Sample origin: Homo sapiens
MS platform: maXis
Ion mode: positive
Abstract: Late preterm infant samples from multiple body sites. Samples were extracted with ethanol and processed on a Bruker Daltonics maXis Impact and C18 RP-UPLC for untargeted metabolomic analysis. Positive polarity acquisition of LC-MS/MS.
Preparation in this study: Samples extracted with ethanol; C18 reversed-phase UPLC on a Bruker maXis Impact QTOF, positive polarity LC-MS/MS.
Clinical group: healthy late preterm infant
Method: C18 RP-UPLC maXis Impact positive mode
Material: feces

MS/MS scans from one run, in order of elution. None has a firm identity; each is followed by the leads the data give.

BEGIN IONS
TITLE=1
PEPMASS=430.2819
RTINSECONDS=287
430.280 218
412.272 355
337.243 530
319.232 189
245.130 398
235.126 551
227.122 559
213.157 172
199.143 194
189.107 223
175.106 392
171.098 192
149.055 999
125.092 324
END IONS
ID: Ion formula probably C22H40NO7+. This ion alone may not settle the call. Much of the strong signal is not assigned to this ion.

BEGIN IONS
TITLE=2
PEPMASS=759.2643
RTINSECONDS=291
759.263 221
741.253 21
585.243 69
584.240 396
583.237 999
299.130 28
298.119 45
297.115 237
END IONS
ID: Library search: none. Tentative formulas, best first: C41H43O14+ (100% of fragment height); C48H39O9+ (100% of fragment height); C29H47N2O21+ (100% of fragment height). Precursor loses C6H8O6 to 583.237.

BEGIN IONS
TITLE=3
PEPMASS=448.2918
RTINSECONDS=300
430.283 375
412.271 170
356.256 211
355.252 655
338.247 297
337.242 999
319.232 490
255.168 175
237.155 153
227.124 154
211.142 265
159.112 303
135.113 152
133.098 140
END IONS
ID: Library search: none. No confident formula. Precursor loses H2O to 430.283, 2 H2O to 412.271.

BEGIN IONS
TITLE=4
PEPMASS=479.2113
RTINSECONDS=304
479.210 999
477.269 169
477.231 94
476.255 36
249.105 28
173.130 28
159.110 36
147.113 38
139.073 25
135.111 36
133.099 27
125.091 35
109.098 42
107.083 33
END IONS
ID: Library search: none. No confident formula.

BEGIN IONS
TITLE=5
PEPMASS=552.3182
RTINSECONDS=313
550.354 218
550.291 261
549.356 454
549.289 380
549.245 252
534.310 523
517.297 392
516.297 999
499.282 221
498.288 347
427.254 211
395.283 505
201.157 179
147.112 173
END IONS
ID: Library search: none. No confident formula. Precursor loses H2O to 534.310, 2 H2O to 516.297, 3 H2O to 498.288. Low-mass fragments fit 147.112 C6H15N2O2+.

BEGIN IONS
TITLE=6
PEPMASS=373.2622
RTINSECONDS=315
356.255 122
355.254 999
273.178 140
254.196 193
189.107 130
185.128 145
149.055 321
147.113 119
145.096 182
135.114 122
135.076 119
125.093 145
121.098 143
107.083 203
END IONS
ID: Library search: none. No confident formula. Precursor loses H2O to 355.254. Low-mass fragments fit 145.096 C6H13N2O2+.

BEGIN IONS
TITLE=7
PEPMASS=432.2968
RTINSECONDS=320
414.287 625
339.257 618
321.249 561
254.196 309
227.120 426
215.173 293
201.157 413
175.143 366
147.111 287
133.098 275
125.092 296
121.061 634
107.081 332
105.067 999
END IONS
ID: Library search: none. No confident formula. Precursor loses H2O to 414.287. Low-mass fragments fit 147.111 C6H15N2O2+.

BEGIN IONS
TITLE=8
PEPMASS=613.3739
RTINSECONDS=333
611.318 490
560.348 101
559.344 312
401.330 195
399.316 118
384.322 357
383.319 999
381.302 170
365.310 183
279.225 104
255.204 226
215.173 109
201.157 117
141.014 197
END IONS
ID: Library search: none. No confident formula. Precursor loses 3 H2O to 559.344.

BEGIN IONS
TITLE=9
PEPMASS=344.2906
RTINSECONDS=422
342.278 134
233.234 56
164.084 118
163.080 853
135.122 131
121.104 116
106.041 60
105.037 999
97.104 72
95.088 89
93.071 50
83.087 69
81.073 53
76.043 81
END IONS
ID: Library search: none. No confident formula. Low-mass fragments fit 93.071 C7H9+, 83.087 C6H11+.

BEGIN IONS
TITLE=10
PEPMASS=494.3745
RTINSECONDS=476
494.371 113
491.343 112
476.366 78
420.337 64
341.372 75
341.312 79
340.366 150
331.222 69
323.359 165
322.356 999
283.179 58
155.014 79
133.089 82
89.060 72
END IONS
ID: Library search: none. Tentative formulas, best first: C31H48N3O2+ (70% of fragment height). Low-mass fragments fit 89.060 C4H9O2+.

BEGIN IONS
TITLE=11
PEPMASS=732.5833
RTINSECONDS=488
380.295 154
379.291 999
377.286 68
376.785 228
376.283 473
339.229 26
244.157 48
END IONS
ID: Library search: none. Tentative formulas, best first: C41H83NO7P+ (84% of fragment height).
